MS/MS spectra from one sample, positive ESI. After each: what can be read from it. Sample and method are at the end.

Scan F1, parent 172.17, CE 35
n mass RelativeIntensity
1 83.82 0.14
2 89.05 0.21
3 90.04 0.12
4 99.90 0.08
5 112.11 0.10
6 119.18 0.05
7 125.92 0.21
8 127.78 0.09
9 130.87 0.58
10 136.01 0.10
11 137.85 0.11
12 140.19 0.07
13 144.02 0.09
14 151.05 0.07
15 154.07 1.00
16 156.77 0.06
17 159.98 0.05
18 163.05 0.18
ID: Tentative composition C10H22NO+. This scan alone may not settle the call. The spectrum may be mixed. RT 19.8 min.

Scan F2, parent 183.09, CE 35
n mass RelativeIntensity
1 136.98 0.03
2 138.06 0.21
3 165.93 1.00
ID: Tentative composition C9H12NO3+. What was isolated is the M+1 isotope of that ion. The spectrum may be mixed. RT 19.8 min.

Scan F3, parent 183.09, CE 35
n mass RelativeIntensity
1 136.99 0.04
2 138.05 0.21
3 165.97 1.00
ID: Tentative composition C9H12NO3+. What was isolated is the M+1 isotope of that ion. The spectrum may be mixed. RT 19.9 min.

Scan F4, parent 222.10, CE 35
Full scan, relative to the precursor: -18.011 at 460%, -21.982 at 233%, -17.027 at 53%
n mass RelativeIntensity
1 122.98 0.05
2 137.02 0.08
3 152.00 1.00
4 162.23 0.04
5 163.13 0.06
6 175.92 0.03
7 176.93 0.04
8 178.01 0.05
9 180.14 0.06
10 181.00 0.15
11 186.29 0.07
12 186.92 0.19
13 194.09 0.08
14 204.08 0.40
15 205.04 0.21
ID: Tentative composition C9H12N5O2+. This spectrum alone may not be enough to confirm it. RT 19.9 min.

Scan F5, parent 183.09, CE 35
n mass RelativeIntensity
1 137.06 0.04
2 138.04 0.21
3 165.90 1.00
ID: Tentative composition C9H12NO3+. What was isolated is the M+1 isotope of that ion. The spectrum may be mixed. RT 19.9 min.

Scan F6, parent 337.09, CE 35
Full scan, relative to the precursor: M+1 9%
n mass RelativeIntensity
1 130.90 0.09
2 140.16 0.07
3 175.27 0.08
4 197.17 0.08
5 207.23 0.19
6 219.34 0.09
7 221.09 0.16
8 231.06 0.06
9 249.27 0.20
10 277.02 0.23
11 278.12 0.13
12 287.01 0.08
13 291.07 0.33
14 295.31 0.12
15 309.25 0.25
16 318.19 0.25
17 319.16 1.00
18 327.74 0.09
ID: Tentative composition C9H22O11P+. This spectrum alone may not be enough to confirm it. RT 20.0 min.

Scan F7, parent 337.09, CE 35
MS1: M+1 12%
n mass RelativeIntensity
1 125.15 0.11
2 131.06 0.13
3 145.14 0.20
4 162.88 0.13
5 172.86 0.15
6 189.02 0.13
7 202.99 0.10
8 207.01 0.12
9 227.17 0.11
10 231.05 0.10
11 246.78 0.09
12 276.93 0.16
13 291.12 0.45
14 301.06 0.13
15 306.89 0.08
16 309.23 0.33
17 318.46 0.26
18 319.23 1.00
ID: Tentative composition C9H22O11P+. This spectrum alone may not be enough to confirm it. RT 20.0 min.

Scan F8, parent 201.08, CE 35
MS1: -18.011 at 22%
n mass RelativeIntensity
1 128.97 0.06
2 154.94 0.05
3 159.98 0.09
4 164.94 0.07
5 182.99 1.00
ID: Tentative composition C9H13O5+. This spectrum alone may not be enough to confirm it. RT 20.0 min.

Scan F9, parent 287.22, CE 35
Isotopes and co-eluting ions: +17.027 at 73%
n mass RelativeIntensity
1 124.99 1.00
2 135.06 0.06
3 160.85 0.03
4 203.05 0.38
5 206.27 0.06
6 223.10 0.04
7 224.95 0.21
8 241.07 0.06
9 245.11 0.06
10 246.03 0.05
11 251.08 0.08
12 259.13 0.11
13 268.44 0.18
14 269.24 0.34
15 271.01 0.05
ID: Tentative composition C16H31O4+. This spectrum alone may not be enough to confirm it. RT 20.1 min.

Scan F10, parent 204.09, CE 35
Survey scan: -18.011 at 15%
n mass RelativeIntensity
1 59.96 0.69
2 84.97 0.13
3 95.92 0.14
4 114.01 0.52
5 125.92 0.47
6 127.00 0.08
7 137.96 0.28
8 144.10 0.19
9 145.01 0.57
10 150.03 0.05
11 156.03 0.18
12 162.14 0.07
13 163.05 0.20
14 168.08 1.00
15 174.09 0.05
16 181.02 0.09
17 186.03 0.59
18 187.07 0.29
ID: Ion formula C8H14NO5+; adduct and structure open. This scan alone may not settle the call. RT 20.1 min.

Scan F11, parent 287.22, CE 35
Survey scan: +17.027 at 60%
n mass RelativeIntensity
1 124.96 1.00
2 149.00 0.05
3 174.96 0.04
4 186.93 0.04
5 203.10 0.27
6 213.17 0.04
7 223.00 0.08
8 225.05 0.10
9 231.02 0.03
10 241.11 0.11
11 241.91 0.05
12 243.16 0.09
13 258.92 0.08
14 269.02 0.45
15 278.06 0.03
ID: Tentative composition C16H31O4+. This spectrum alone may not be enough to confirm it. RT 20.1 min.

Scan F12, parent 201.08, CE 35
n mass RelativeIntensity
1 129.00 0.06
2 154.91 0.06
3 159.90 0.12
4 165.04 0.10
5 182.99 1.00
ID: Tentative composition C9H13O5+. This spectrum alone may not be enough to confirm it. RT 20.2 min.

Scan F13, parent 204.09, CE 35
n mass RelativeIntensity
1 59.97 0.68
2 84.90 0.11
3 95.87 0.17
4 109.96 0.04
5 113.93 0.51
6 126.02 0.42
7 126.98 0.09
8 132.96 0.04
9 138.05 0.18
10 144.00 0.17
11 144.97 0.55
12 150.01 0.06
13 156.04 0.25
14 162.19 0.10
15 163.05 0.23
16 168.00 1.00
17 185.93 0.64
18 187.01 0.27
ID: Ion formula C8H14NO5+; adduct and structure open. This scan alone may not settle the call. RT 20.2 min.

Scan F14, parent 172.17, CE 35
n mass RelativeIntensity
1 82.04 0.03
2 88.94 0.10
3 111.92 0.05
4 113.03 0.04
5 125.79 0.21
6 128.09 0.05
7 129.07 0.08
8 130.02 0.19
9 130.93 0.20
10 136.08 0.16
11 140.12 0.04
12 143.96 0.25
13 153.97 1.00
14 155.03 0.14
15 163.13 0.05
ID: Tentative composition C10H22NO+. This scan alone may not settle the call. RT 20.3 min.

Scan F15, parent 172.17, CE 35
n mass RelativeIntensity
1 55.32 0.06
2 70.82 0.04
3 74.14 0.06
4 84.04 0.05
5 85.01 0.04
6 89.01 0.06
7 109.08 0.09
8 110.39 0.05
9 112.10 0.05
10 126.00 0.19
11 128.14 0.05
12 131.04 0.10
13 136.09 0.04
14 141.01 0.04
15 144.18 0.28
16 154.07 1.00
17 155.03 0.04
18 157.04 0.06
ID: Tentative composition C10H22NO+. This scan alone may not settle the call. RT 20.4 min.

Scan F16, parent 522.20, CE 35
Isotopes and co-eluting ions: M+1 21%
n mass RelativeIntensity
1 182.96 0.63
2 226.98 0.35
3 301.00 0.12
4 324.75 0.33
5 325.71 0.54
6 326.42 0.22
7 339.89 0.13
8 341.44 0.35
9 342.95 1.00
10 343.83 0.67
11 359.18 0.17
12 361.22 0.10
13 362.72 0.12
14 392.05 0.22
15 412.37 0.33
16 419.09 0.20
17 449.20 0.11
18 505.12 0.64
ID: Tentative composition C18H36NO16+. This scan alone may not settle the call. RT 20.4 min.

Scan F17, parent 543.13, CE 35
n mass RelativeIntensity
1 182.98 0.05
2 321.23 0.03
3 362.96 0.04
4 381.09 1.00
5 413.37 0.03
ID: Tentative composition C18H32KO16+. This ion alone may not settle the call. RT 20.5 min.

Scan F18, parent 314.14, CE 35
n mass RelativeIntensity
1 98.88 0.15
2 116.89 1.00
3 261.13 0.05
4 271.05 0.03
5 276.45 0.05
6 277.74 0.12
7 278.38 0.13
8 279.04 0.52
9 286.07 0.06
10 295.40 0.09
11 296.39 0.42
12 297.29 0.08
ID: Tentative composition C11H24NO9+. This spectrum alone may not be enough to confirm it. RT 20.5 min.

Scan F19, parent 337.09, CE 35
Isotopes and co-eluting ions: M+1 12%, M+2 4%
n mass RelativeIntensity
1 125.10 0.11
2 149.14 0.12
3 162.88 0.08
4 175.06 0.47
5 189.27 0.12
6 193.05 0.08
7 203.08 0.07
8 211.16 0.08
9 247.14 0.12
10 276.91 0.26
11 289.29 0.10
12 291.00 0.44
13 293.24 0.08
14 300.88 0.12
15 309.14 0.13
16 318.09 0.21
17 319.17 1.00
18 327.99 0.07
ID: Tentative composition C9H22O11P+. This spectrum alone may not be enough to confirm it. RT 20.5 min.

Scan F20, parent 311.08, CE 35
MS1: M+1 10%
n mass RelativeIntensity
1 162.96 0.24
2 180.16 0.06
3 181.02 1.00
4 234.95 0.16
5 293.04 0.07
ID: [M+H]+ of C12H14N4O4S; a weak lead is Sulfadimethoxine, COc1cc(NS(=O)(=O)c2ccc(N)cc2)nc(OC)n1 or something close to it. This spectrum alone may not be enough to confirm it. RT 20.6 min.
Candidates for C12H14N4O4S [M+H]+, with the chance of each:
- Sulfadimethoxine, COc1cc(NS(=O)(=O)c2ccc(N)cc2)nc(OC)n1, p=0.34
- sulphamoprine, COc1cc(OC)nc(NS(=O)(=O)c2ccc(N)cc2)n1, p=0.10
- Sulfadoxine, COc1ncnc(NS(=O)(=O)c2ccc(N)cc2)c1OC, p=0.05
- not listed, p=0.51

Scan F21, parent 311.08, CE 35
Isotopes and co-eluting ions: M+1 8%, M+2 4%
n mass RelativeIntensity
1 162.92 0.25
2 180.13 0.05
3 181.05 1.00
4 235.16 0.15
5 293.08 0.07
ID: Tentative composition C12H15N4O4S+. This spectrum alone may not be enough to confirm it. RT 20.6 min.

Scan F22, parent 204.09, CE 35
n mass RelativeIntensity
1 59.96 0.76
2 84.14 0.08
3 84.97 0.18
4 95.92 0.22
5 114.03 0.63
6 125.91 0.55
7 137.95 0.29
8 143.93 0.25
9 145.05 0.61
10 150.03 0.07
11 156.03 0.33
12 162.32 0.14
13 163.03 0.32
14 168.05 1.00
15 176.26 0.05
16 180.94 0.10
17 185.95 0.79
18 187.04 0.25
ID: Tentative composition C8H14NO5+. This spectrum alone may not be enough to confirm it. RT 20.8 min.

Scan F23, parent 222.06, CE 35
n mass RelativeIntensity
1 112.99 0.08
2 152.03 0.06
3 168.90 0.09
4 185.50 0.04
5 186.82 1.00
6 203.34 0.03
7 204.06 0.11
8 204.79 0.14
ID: Tentative composition C7H12NO7+. This scan alone may not settle the call. RT 20.8 min.

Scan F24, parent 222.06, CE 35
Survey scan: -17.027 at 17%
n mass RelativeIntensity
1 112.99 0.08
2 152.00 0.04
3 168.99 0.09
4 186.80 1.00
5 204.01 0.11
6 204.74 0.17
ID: Tentative composition C7H12NO7+. This scan alone may not settle the call. RT 20.8 min.

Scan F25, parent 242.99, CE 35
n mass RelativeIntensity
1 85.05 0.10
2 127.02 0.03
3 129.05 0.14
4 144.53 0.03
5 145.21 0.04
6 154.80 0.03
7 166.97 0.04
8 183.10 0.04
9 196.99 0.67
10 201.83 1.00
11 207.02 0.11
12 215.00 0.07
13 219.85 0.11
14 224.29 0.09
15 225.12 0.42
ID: Tentative composition C7H8KO7+. This ion alone may not settle the call. RT 20.9 min.

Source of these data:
Listed for the study as a whole: Petroselinum crispum, blank sample
Instrument: LTQ-FT (Thermo Fisher Scientific)
Run details: treatment: greenhouse grown, 15N labeled; organism: Petroselinum crispum; cultivar: Paramount; tissue: shoot
Study: LC-MS analysis of parsley
